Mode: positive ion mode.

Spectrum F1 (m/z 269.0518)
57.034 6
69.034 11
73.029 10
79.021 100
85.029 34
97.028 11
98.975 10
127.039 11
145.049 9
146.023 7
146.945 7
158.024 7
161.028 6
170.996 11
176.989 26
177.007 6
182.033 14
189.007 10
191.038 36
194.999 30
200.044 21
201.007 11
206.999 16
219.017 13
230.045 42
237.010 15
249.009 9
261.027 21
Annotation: Reads as metal adduct ion. (p = 0.53).

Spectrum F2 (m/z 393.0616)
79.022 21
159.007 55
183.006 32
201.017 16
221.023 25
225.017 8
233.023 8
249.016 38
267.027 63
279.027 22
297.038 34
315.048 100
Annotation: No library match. No formula scored well.

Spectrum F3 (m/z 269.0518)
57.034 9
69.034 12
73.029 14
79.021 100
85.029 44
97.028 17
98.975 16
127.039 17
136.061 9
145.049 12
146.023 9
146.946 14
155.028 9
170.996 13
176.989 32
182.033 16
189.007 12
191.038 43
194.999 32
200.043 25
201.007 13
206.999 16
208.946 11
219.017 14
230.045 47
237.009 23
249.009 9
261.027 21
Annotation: Reads as metal adduct ion. (p = 0.53).

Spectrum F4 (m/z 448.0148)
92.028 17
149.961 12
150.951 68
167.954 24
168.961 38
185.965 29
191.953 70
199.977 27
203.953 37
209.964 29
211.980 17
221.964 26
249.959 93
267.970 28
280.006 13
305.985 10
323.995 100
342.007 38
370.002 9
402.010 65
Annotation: Reads as inorganic or metal-containing ion. (p = 0.80).

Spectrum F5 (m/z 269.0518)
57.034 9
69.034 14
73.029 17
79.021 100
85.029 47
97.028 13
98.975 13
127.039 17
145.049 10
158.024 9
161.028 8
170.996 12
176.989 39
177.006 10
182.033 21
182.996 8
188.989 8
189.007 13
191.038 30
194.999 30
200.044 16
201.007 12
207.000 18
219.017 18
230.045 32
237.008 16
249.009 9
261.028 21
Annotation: Reads as metal adduct ion. (p = 0.53).

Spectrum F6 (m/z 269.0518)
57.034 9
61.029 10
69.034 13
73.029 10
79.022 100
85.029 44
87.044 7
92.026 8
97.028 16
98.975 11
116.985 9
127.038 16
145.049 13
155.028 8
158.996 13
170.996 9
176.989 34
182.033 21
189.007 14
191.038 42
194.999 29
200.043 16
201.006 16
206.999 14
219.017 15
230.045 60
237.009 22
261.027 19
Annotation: Reads as metal adduct ion. (p = 0.53).

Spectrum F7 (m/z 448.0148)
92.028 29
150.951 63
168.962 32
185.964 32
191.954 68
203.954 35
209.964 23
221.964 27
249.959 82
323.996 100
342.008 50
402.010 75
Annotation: Reads as inorganic or metal-containing ion. (p = 0.80).

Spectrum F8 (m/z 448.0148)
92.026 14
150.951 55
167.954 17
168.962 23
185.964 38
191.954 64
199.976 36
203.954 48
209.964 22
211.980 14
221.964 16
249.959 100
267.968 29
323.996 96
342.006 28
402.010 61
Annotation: Reads as inorganic or metal-containing ion. (p = 0.80).

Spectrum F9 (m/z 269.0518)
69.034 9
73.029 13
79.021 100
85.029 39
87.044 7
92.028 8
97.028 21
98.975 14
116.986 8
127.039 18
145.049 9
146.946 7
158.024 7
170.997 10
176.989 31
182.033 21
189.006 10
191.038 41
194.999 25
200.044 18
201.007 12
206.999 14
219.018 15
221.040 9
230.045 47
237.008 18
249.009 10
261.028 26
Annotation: Reads as metal adduct ion. (p = 0.53).

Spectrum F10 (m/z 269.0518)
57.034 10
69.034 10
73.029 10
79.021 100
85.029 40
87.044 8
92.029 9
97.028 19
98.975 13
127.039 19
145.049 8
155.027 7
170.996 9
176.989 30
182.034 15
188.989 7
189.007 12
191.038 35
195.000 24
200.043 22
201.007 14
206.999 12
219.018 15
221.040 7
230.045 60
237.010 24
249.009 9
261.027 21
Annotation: Reads as metal adduct ion. (p = 0.53).

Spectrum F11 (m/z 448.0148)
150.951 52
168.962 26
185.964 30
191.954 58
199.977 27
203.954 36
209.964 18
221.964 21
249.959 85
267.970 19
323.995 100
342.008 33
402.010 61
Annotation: Reads as inorganic or metal-containing ion. (p = 0.80).

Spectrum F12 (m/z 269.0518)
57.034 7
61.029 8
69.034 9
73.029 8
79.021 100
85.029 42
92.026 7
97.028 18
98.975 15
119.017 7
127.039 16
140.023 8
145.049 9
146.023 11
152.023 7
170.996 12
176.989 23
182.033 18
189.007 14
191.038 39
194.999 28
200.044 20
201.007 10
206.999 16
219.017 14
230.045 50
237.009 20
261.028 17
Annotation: Reads as metal adduct ion. (p = 0.53).

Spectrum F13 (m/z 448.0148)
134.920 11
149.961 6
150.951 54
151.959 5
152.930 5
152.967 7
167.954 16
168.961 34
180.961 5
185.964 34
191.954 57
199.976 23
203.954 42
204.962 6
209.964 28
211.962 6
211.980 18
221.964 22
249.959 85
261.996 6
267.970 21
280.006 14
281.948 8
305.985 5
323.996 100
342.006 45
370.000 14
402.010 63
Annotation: Reads as inorganic or metal-containing ion. (p = 0.80).

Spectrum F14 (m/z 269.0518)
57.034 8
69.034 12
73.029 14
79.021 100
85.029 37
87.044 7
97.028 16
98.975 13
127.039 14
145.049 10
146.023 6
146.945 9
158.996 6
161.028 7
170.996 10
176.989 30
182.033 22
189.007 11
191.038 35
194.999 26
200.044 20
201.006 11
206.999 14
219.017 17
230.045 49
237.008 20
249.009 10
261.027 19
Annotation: Reads as metal adduct ion. (p = 0.53).

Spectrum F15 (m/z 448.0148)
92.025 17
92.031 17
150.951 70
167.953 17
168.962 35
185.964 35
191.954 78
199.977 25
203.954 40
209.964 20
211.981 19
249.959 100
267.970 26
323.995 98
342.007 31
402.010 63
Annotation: Reads as inorganic or metal-containing ion. (p = 0.80).

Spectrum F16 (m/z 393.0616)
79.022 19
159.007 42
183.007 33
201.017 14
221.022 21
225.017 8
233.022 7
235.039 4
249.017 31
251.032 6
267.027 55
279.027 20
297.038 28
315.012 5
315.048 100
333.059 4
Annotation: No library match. No formula scored well.

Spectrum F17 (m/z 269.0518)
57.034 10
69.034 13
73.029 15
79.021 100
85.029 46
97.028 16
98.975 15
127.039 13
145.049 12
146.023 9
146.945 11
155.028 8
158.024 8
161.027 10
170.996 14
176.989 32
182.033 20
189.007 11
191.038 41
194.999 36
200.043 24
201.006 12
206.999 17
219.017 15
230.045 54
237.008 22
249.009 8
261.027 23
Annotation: Reads as metal adduct ion. (p = 0.53).

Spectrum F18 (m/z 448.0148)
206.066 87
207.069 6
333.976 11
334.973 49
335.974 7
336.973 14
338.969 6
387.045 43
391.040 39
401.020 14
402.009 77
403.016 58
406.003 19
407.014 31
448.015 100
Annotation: Reads as inorganic or metal-containing ion. This scan alone may not settle the call. (p = 0.78).

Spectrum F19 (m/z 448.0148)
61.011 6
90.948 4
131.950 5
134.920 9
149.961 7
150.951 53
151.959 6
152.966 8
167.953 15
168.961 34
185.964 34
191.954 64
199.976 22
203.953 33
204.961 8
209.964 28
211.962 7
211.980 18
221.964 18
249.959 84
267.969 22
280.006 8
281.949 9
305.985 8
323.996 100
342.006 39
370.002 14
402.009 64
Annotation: Reads as inorganic or metal-containing ion. (p = 0.80).
